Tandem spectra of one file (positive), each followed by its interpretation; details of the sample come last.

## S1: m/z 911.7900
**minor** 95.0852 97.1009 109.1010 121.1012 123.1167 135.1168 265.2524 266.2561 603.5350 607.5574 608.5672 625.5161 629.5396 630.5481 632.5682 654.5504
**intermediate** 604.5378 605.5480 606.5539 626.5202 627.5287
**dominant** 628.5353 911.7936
Best ion formula, uncertain: C57H106NaO6+. Likely class: Glycerolipids. What was isolated is the M+2 isotope of that ion. Confidence 0.83. RT 28.9 min.

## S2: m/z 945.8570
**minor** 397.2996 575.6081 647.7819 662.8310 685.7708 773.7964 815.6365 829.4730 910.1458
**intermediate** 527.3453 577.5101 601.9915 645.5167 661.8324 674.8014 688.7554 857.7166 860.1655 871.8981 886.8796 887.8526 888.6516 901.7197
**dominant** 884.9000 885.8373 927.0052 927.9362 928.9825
Best ion formula, uncertain: C59H113N2O6+. Another ion of the same compound would help confirm this. RT 28.8 min.

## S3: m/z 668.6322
**minor** 142.8850 192.8060 330.9212 420.5163 509.4857 509.6718 551.5914
**dominant** 283.2629 [C18H35O2+] 311.2942 [C20H39O2+]
A weak lead: CE 18:1, C45H78O2, [M+NH4]+. Confidence 0.53. RT 29.3 min.

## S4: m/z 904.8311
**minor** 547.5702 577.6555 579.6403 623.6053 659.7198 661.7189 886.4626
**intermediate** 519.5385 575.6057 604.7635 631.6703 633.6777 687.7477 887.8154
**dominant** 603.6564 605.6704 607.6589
Best ion formula, uncertain: C57H110NO6+. RT 29.1 min.

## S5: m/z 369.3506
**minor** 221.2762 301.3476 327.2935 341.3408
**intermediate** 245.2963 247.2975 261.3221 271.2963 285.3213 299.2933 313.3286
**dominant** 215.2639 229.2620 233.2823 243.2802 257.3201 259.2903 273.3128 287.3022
Ion formula C27H45+; adduct and structure open. This scan alone may not settle the call. Much of the strong signal is not assigned to this ion. RT 29.2 min.

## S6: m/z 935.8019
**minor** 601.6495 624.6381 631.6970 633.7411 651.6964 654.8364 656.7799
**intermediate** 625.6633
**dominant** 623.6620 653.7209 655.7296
Ion formula C59H108NaO6+; adduct and structure open. This scan alone may not settle the call. RT 28.9 min.

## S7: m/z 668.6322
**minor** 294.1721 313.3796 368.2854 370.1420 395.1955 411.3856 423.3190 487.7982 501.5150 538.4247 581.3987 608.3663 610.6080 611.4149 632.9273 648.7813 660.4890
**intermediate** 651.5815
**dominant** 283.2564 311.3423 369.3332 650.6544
Best ion formula, uncertain: C45H82NO2+. This scan alone may not settle the call. Much of the strong signal is not assigned to this ion. RT 29.3 min.

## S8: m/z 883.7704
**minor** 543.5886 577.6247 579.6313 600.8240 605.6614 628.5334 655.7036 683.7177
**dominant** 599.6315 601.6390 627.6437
Ion formula C55H104NaO6+; adduct and structure open. This scan alone may not settle the call. RT 28.9 min.

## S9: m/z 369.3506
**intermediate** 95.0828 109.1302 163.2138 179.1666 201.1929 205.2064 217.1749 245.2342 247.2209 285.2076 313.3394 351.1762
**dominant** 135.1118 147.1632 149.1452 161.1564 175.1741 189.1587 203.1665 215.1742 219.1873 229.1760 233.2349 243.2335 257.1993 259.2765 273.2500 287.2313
Best ion formula, uncertain: C27H45+. This scan alone may not settle the call. Much of the strong signal is not assigned to this ion. RT 29.0 min.

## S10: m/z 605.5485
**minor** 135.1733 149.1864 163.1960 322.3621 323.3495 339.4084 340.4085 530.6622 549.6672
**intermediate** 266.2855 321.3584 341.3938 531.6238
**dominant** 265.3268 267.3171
Ion formula C39H73O4+; adduct and structure open. This scan alone may not settle the call. RT 28.8 min.

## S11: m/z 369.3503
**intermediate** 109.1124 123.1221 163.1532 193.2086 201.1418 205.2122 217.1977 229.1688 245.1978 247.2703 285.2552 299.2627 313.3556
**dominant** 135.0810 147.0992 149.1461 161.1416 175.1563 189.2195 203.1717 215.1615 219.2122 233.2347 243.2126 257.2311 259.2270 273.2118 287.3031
Best ion formula, uncertain: C27H45+. This scan alone may not settle the call. Much of the strong signal is not assigned to this ion. RT 28.8 min.

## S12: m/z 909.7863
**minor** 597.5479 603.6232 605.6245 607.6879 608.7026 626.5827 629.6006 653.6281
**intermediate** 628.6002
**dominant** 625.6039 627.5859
Ion formula C57H106NaO6+; adduct and structure open. This scan alone may not settle the call. RT 28.9 min.

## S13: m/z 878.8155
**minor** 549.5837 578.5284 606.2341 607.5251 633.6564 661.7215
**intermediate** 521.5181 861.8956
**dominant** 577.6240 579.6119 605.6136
Best ion formula, uncertain: C55H108NO6+. RT 29.0 min.

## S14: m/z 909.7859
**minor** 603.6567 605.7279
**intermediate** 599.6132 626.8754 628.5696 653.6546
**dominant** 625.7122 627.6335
Ion formula C57H106NaO6+; adduct and structure open. This scan alone may not settle the call. RT 28.8 min.

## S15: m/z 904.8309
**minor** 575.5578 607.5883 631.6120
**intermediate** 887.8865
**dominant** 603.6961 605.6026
Best ion formula, uncertain: C57H110NO6+. RT 28.9 min.

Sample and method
Organism: Homo sapiens
MS platform: LTQ Velos ETD
Sample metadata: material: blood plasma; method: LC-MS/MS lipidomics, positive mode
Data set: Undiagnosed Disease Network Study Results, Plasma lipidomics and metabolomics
